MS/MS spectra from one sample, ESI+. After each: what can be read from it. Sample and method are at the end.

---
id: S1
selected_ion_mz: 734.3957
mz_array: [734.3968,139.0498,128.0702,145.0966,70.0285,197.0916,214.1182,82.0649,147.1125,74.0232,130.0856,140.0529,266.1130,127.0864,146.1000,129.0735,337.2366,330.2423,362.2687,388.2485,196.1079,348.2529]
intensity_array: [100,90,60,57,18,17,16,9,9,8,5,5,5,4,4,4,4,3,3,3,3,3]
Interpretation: Low-mass fragments fit 147.1125 C6H15N2O2+, 145.0966 C6H13N2O2+, 139.0498 C6H7N2O2+, 82.0649 C5H8N+, 74.0232 C2H4NO2+, 70.0285 C3H4NO+. It comes off at 9.6 min.

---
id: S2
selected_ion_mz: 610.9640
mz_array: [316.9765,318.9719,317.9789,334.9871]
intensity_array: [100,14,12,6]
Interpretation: Likely inorganic or metal-containing ion. Estimated probability 0.80. It comes off at 9.9 min.

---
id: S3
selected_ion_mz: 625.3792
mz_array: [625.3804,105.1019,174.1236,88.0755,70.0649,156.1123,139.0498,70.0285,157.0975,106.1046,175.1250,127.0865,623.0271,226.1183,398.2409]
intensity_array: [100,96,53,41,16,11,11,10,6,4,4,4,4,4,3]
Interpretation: Low-mass fragments fit 156.1123 C7H14N3O+, 139.0498 C6H7N2O2+, 105.1019 C4H13N2O+, 88.0755 C4H10NO+, 70.0649 C4H8N+, 70.0285 C3H4NO+. Commonly read as 70.0649 (proline immonium), though other structures fit. It comes off at 9.4 min.

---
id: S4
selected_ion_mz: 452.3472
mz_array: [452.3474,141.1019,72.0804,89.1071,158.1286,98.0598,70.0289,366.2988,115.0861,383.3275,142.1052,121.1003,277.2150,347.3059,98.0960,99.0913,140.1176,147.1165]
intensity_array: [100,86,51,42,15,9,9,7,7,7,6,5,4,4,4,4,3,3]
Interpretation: Low-mass fragments fit 121.1003 C9H13+, 115.0861 C5H11N2O+, 89.1071 C4H13N2+, 72.0804 C4H10N+, 70.0289 C3H4NO+. Tentative formulas, best first: C25H46N3O4+, score 0.39. It comes off at 9.7 min.

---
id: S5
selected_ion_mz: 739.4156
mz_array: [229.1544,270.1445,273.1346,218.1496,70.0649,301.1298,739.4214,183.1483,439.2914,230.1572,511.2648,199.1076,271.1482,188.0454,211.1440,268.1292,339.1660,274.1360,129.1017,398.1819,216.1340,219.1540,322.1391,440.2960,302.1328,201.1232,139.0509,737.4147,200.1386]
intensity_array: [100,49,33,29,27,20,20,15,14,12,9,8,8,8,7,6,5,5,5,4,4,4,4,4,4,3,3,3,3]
assignment: [null,null,"C14H17N4O2+","C9H20N3O3+","C4H8N+","C15H17N4O3+",null,null,null,null,null,"C9H15N2O3+",null,"C9H6N3O2+","C11H19N2O2+",null,null,null,"C6H13N2O+",null,"C9H18N3O3+",null,null,null,null,null,null,null,null]
Interpretation: Likely formula C37H54N8O8 ([M+H]+, ion C37H55N8O8+). This scan alone may not settle the call. Estimated probability 0.73. It comes off at 9.3 min.

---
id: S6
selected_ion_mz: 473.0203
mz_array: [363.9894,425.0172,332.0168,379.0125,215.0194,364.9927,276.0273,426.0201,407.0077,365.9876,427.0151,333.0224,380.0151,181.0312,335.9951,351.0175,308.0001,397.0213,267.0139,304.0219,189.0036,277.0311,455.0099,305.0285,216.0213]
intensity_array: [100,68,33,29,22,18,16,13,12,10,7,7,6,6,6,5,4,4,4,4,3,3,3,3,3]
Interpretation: Probably not a sample metabolite as such: iron adduct ion, FeC14H20NO12Na+. Estimated probability 0.61. It comes off at 9.7 min.

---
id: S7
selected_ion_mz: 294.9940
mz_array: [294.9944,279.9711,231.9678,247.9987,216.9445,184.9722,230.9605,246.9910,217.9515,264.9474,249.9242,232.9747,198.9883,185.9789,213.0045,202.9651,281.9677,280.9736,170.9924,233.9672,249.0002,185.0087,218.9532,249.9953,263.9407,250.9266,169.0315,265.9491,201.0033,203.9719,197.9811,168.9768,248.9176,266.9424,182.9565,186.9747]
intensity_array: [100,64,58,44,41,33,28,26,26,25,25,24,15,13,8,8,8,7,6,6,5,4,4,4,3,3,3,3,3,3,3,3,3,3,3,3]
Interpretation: Likely inorganic or metal-containing ion. Estimated probability 0.80. It comes off at 9.8 min.

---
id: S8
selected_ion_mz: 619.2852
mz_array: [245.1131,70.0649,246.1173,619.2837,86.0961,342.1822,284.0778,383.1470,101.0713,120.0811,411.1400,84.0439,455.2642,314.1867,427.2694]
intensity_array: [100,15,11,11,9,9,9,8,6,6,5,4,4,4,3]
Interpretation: Low-mass fragments fit 120.0811 C8H10N+, 101.0713 C4H9N2O+, 86.0961 C5H12N+, 70.0649 C4H8N+. It comes off at 9.8 min.

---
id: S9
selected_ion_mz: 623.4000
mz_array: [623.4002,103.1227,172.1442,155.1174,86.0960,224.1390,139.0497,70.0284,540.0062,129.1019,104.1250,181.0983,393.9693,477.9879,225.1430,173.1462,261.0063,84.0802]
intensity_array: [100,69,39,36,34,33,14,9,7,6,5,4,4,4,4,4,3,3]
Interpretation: Low-mass fragments fit 139.0497 C6H7N2O2+, 103.1227 C5H15N2+, 86.0960 C5H12N+, 70.0284 C3H4NO+. Commonly read as 86.0960 (leucine or isoleucine immonium), though other structures fit. It comes off at 9.7 min.

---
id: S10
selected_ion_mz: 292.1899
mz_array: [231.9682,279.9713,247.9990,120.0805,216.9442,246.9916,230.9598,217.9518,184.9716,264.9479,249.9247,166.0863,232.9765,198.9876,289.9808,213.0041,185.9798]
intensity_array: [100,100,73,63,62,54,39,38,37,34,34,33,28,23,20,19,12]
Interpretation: Composition C17H26NO3+; not identified further. This scan alone may not settle the call. Much of the strong signal is not assigned to this ion. It comes off at 9.8 min.

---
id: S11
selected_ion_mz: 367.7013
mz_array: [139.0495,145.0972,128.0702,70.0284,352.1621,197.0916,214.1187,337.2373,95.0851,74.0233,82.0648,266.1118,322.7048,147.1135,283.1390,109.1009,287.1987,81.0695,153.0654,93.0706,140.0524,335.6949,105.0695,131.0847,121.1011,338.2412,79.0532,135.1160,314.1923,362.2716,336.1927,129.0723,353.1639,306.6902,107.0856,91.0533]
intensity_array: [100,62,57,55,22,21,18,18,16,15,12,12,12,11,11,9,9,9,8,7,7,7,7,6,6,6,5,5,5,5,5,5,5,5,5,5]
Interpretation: Low-mass fragments fit 139.0495 C6H7N2O2+, 135.1160 C10H15+, 131.0847 C10H11+, 121.1011 C9H13+, 109.1009 C8H13+, 105.0695 C8H9+, 95.0851 C7H11+, 93.0706 C7H9+, 82.0648 C5H8N+, 81.0695 C6H9+, 74.0233 C2H4NO2+, 70.0284 C3H4NO+. It comes off at 9.6 min.

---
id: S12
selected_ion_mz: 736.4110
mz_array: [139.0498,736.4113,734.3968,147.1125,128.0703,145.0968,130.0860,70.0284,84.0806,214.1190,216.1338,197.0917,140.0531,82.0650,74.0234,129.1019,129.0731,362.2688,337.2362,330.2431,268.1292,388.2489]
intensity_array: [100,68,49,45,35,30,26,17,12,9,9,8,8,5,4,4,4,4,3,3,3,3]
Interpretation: Low-mass fragments fit 145.0968 C6H13N2O2+, 139.0498 C6H7N2O2+, 84.0806 C5H10N+, 82.0650 C5H8N+, 70.0284 C3H4NO+. It comes off at 9.6 min.

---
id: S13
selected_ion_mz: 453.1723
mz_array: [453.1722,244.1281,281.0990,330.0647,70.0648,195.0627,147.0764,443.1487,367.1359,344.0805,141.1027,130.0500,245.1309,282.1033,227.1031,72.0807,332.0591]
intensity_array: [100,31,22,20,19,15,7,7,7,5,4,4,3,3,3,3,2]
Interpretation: Low-mass fragments fit 141.1027 C7H13N2O+, 130.0500 C5H8NO3+, 72.0807 C4H10N+, 70.0648 C4H8N+. Commonly read as 70.0648 (proline immonium), though other structures fit. It comes off at 9.8 min.

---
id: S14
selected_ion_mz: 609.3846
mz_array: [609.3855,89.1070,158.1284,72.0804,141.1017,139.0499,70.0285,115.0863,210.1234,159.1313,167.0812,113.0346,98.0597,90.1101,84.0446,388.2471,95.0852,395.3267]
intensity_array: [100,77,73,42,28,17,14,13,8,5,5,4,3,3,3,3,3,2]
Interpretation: Low-mass fragments fit 115.0863 C5H11N2O+, 89.1070 C4H13N2+, 72.0804 C4H10N+, 70.0285 C3H4NO+. It comes off at 9.6 min.

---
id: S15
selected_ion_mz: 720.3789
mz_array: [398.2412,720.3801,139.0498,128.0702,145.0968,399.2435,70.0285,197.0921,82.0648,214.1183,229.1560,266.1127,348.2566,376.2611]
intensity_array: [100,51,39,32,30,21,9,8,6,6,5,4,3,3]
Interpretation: Low-mass fragments fit 145.0968 C6H13N2O2+, 139.0498 C6H7N2O2+, 82.0648 C5H8N+, 70.0285 C3H4NO+. It comes off at 9.4 min.

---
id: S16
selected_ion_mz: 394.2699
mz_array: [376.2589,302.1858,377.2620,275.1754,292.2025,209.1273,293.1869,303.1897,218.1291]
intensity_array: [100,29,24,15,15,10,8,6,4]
assignment: ["C21H34N3O3+ (H2O lost)","C19H26O3+•",null,"C16H23N2O2+ (C5H13NO2 lost)",null,"C11H17N2O2+ (C10H19NO2 lost)","C16H25N2O3+ (C5H11NO lost)",null,"C12H16N3O+ (C9H20O3 lost)"]
Interpretation: Likely formula C21H35N3O4 ([M+H]+, ion C21H36N3O4+). Estimated probability 0.81. It comes off at 9.4 min.
Structure candidates for C21H35N3O4 [M+H]+, most likely first: CC(C)(C)C(=O)NCC1OC(Cc2cc(CN3CCCCC3)on2)CCC1O (in silico) 0.10; something else 0.90

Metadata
Sample origin: Burkholderia
MS platform: impact
Sample metadata: time: 24 h; extract: solid-phase extraction; medium: LB; treatment: untreated control; strain: Burkholderia cenocepacia J2315
Dataset: Burkholderia trimethoprim LB
